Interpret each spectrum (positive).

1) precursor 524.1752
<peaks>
> 85.029   0.113 <C4H5O2+>
> 97.029   0.027
> 99.008   0.022
> 107.050   0.029
> 117.018   0.026
> 119.049   0.030
> 127.039   0.044 <C6H7O3+>
> 145.050   0.059 <C6H9O4+>
> 163.039   0.177 <C9H7O3+>
> 229.086   1.000 <C14H13O3+>
> 263.072   0.022
> 281.081   0.236 <C17H13O4+>
> 309.075   0.309
> 327.086   0.058 <C18H15O6+>
</peaks>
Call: Best ion formula, uncertain: C24H30NO12+. Estimated probability 0.51. tR 195 s.

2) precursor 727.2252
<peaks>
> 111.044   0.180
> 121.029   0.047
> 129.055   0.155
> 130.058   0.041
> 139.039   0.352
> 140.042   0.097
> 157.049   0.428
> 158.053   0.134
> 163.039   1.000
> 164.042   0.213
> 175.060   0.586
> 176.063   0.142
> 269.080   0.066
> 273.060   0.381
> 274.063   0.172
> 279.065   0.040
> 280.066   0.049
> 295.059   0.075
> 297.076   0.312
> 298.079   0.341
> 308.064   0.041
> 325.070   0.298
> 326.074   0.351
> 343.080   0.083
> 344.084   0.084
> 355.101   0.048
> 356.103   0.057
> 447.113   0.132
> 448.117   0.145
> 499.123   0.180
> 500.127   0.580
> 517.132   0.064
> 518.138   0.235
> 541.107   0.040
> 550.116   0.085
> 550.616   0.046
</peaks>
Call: The ion is C32H40NO18+. The selected precursor is its M+1 isotope peak. Estimated probability 0.97. tR 197 s.

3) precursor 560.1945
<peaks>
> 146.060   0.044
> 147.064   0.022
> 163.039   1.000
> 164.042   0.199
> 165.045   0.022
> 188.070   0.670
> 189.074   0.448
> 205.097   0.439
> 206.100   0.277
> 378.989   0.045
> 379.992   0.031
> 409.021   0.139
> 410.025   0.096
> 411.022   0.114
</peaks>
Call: No formula scored well. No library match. tR 201 s.

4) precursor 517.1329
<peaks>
> 111.044   0.046 <C6H7O2+>
> 123.044   0.027
> 129.055   0.047 <C6H9O3+>
> 137.023   0.024
> 139.039   0.030
> 157.050   0.022
> 163.039   1.000 <C9H7O3+>
> 251.070   0.037
> 269.081   0.093 <C16H13O4+>
> 273.061   0.067 <C11H13O8+>
> 279.065   0.128 <C17H11O4+>
> 283.060   0.100 <C16H11O5+>
> 297.076   0.374 <C17H13O5+>
> 301.070   0.039
> 307.060   0.057 <C18H11O5+>
> 325.070   0.277 <C18H13O6+>
> 343.080   0.048 <C18H15O7+>
> 499.122   0.064 <C25H23O11+>
> 517.132   0.024 <C25H25O12+ (precursor)>
</peaks>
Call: Tentatively Isochlorogenic acid A, O=C(C=Cc1ccc(O)c(O)c1)OC1CC(O)(C(=O)O)CC(OC(=O)C=Cc2ccc(O)c(O)c2)C1O or a related isomer (C25H24O12, [M+H]+). Estimated probability 0.56. tR 220 s.

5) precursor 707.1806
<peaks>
> 163.039   0.033
> 295.060   0.415 <C17H11O5+>
> 297.076   0.021
> 313.070   0.037
> 323.055   1.000 <C18H11O6+>
> 341.065   0.147 <C18H13O7+>
> 469.112   0.023
> 497.107   0.029
> 515.118   0.078 <C25H23O12+>
</peaks>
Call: Likely formula C32H34O18 ([M+H]+, ion C32H35O18+). Estimated probability 0.77. tR 222 s.
Chance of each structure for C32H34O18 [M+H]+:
7% O=C(C=Cc1cc(O)c2c(c1)C(C(=O)OC1CC(O)(C(=O)O)CC(O)C1O)C(c1ccc(O)c(O)c1)O2)OC1CC(O)(C(=O)O)CC(O)C1O
7% O=C(OC1CC(O)(C(=O)O)CC(O)C1O)C1=Cc2cc(O)c(O)cc2C(c2ccc(O)c(O)c2)C1C(=O)OC1CC(O)(C(=O)O)CC(O)C1O
7% O=C(C=Cc1cc(O)c(O)c(-c2cc(C=CC(=O)OC3CC(O)(C(=O)O)CC(O)C3O)cc(O)c2O)c1)OC1CC(O)(C(=O)O)CC(O)C1O
7% O=C(C=Cc1ccc(O)c2c1C(C(=O)OC1CC(O)(C(=O)O)CC(O)C1O)C(c1ccc(O)c(O)c1)O2)OC1CC(O)(C(=O)O)CC(O)C1O
7% O=C(C=Cc1cc(O)c(O)cc1-c1cc(O)c(O)cc1C=CC(=O)OC1CC(O)(C(=O)O)CC(O)C1O)OC1CC(O)(C(=O)O)CC(O)C1O
65% not listed

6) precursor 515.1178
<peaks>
> 163.039   0.043 <C9H7O3+>
> 269.081   0.022
> 277.050   0.027
> 295.060   0.320 <C17H11O5+>
> 297.076   0.020
> 313.070   0.035
> 323.055   1.000 <C18H11O6+>
> 341.065   0.128 <C18H13O7+>
> 469.113   0.022
> 515.118   0.176 <C25H23O12+ (precursor)>
</peaks>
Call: Likely formula C25H22O12 ([M+H]+, ion C25H23O12+). Estimated probability 0.80. tR 223 s.

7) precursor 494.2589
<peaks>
> 133.050   0.041 <C5H9O4+>
> 137.060   0.043 <C8H9O2+>
> 145.050   0.041 <C6H9O4+>
> 163.039   0.102 <C9H7O3+>
> 163.076   0.115 <C10H11O2+>
> 165.092   0.029
> 167.070   0.139 <C9H11O3+>
> 183.101   0.099 <C10H15O3+>
> 195.102   0.124 <C11H15O3+>
> 207.098   0.022
> 211.096   0.067 <C11H15O4+>
> 213.112   1.000 <C11H17O4+>
> 287.149   0.973 <C14H23O6+>
> 494.260   0.031 <C22H40NO11+ (precursor)>
</peaks>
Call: Likely formula C22H36O11 ([M+NH4]+, ion C22H40NO11+). Estimated probability 0.75. tR 226 s.

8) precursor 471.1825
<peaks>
> 123.044   0.348 <C7H7O2+>
> 137.023   0.023 <C7H5O3+>
> 139.039   0.518 <C7H7O3+>
> 147.044   0.046 <C9H7O2+>
> 151.038   0.027 <C8H7O3+>
> 163.039   0.055 <C9H7O3+>
> 165.054   0.153 <C9H9O3+>
> 169.049   0.017
> 181.049   0.405 <C9H9O4+>
> 191.034   0.133 <C10H7O4+>
> 203.033   0.017
> 207.065   0.051 <C11H11O4+>
> 221.044   0.021 <C11H9O5+>
> 249.076   0.018
> 265.064   0.011
> 273.075   0.070
> 291.086   0.515 <C13H16NaO6+>
> 301.070   0.091
> 313.070   0.109
> 317.065   0.053
> 317.102   0.012
> 319.082   0.021
> 339.086   0.069
> 343.081   0.126
> 361.092   0.011
> 393.096   0.011
> 396.139   0.061 <C17H25NaO9+•>
> 411.107   0.053
> 435.109   0.030
> 453.119   0.033
> 471.183   1.000 <C20H32NaO11+ (precursor)>
</peaks>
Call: Best ion formula, uncertain: C20H32NaO11+. This ion alone may not settle the call. Estimated probability 0.56. tR 226 s.

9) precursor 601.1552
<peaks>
> 163.039   1.000 <C9H7O3+>
> 247.060   0.970 <C13H11O5+>
> 249.112   0.411 <C14H17O4+>
> 250.115   0.372
> 408.188   0.054
</peaks>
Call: Best ion formula, uncertain: C29H29O14+. Estimated probability 0.61. tR 233 s.
Chance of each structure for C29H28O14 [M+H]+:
12% O=C(O)CCC(=O)C1CC(OC(=O)C=Cc2ccc(O)c(O)c2)(C(=O)O)CC(OC(=O)C=Cc2ccc(O)c(O)c2)C1O
88% not listed

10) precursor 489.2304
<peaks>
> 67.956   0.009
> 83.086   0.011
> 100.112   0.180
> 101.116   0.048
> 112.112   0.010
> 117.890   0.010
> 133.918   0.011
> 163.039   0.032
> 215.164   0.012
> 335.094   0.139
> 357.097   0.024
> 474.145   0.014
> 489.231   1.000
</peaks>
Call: Low-mass fragments fit 112.112 C7H14N+, 100.112 C6H14N+, 83.086 C6H11+. No formula scored well. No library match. tR 234 s.

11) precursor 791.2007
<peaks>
> 71.050   0.051 <C4H7O+>
> 85.029   0.110 <C4H5O2+>
> 129.055   0.040
> 147.044   0.041 <C9H7O2+>
> 163.039   0.054 <C9H7O3+>
> 181.049   0.030
> 303.049   0.381 <C15H11O7+>
> 465.081   0.045 <C24H17O10+>
> 483.092   1.000 <C24H19O11+>
</peaks>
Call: Likely formula C36H38O20 ([M+H]+, ion C36H39O20+). Estimated probability 0.75. tR 238 s.

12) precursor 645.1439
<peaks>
> 85.029   0.077 <C4H5O2+>
> 97.029   0.028
> 127.039   0.034
> 139.039   0.064 <C7H7O3+>
> 145.049   0.021
> 181.049   0.055 <C9H9O4+>
> 303.050   0.778 <C15H11O7+>
> 355.044   0.033
> 373.055   0.033
> 465.081   0.133 <C24H17O10+>
> 483.092   1.000 <C24H19O11+>
</peaks>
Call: Likely formula C30H28O16 ([M+H]+, ion C30H29O16+). Estimated probability 0.89. tR 244 s.

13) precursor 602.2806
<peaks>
> 137.060   0.021
> 147.044   0.023
> 151.075   0.050 <C9H11O2+>
> 161.060   0.030
> 163.075   0.224 <C10H11O2+>
> 167.070   1.000 <C9H11O3+>
> 177.091   0.059 <C11H13O2+>
> 179.070   0.073 <C10H11O3+>
> 181.086   0.065 <C10H13O3+>
> 187.075   0.027
> 193.086   0.312 <C11H13O3+>
> 201.091   0.026
> 205.086   0.021
> 219.101   0.025
> 233.117   0.063 <C14H17O3+>
> 237.112   0.057 <C13H17O4+>
> 251.128   0.039
> 323.128   0.061 <C20H19O4+>
> 355.154   0.263
> 387.180   0.224
> 405.190   0.405 <C22H29O7+>
> 408.190   0.021
</peaks>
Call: Tentatively COc1cc(CC(CO)C(COC2OC(CO)C(O)C(O)C2O)Cc2cc(OC)c(O)c(OC)c2)cc(OC)c1O or a related isomer (C28H40O13, [M+NH4]+). Class: Lignan glycosides. Estimated probability 0.51. tR 249 s.
Chance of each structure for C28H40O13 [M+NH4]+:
23% COc1cc(CC(CO)C(COC2OC(CO)C(O)C(O)C2O)Cc2cc(OC)c(O)c(OC)c2)cc(OC)c1O
4% COCC(Cc1cc(OC)c(O)c(OC)c1)C(COC1OC(CO)C(O)C(O)C1O)Cc1cc(O)c(O)c(OC)c1
3% COc1cc(CC(CO)C(CO)Cc2cc(OC)c(OC3OC(CO)C(O)C(O)C3O)c(OC)c2)cc(OC)c1O
70% not listed

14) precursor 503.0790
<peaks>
> 149.096   0.007
> 185.042   0.284 <C6H10NaO5+>
> 317.084   0.011
> 340.018   0.046 <C15H9NaO8+•>
> 341.026   0.168 <C15H10NaO8+>
> 503.079   1.000 <C21H20NaO13+ (precursor)>
</peaks>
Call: Tentatively Myricetin-3-O-galactoside, O=c1c(OC2OC(CO)C(O)C(O)C2O)c(-c2cc(O)c(O)c(O)c2)oc2cc(O)cc(O)c12 or a related isomer (C21H20O13, [M+Na]+). Class: Flavonoids. Estimated probability 0.65. tR 253 s.
Chance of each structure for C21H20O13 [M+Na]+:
65% Myricetin-3-O-galactoside, O=c1c(OC2OC(CO)C(O)C(O)C2O)c(-c2cc(O)c(O)c(O)c2)oc2cc(O)cc(O)c12
35% not listed

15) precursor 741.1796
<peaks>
> 123.044   0.076 <C7H7O2+>
> 127.039   0.119 <C6H7O3+>
> 163.039   0.207 <C9H7O3+>
> 179.034   0.435 <C9H7O4+>
> 247.060   0.168 <C13H11O5+>
> 289.070   0.673 <C15H13O6+>
> 313.070   0.076 <C17H13O6+>
> 319.044   1.000 <C15H11O8+>
> 320.048   0.375
> 321.049   0.085
> 341.063   0.146
> 391.081   0.064 <C22H15O7+>
> 393.012   0.245
> 394.016   0.109
> 409.091   0.103 <C22H17O8+>
> 411.022   0.066 <C16H11O13+>
> 417.011   0.086
> 419.043   0.482
> 420.048   0.362 <C22H12O9+•>
> 433.091   0.219 <C24H17O8+>
> 435.022   0.157 <C18H11O13+>
> 436.027   0.089
> 437.087   0.088 <C23H17O9+>
> 451.102   0.394 <C24H19O9+>
> 500.071   0.151
> 500.574   0.277
> 501.074   0.311
> 519.042   0.127 <C22H15O15+>
> 520.048   0.116 <C22H16O15+•>
> 537.055   0.147
> 538.059   0.108
> 571.123   0.246 <C31H23O11+>
> 676.034   0.076
> 693.038   0.116
> 694.041   0.081
> 695.040   0.062
</peaks>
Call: [M+H]+ of C39H32O15; best candidate, uncertain: cinchonain IIa, O=C1CC(c2ccc(O)c(O)c2)c2c(cc(O)c3c2OC(c2ccc(O)c(O)c2)C(O)C3c2c(O)cc(O)c3c2OC(c2ccc(O)c(O)c2)C(O)C3)O1. Estimated probability 0.68. tR 253 s.
Chance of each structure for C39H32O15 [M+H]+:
68% cinchonain IIa, O=C1CC(c2ccc(O)c(O)c2)c2c(cc(O)c3c2OC(c2ccc(O)c(O)c2)C(O)C3c2c(O)cc(O)c3c2OC(c2ccc(O)c(O)c2)C(O)C3)O1
32% not listed

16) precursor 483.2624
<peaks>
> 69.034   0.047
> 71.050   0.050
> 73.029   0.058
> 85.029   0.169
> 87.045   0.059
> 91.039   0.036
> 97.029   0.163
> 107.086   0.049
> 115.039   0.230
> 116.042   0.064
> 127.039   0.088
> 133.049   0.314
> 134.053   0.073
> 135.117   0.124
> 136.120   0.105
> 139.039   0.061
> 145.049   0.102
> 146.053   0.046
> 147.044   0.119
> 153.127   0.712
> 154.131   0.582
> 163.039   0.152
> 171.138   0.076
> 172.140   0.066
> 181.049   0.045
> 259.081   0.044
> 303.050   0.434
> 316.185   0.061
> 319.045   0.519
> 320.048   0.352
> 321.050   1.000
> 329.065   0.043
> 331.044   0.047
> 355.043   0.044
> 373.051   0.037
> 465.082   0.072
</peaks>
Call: The ion is C21H40NO11+. The selected precursor is its M+1 isotope peak. tR 258 s.

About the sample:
Sample origin: Vaccinium angustifolium
Mass spectrometer: Orbitrap Fusion
Sample: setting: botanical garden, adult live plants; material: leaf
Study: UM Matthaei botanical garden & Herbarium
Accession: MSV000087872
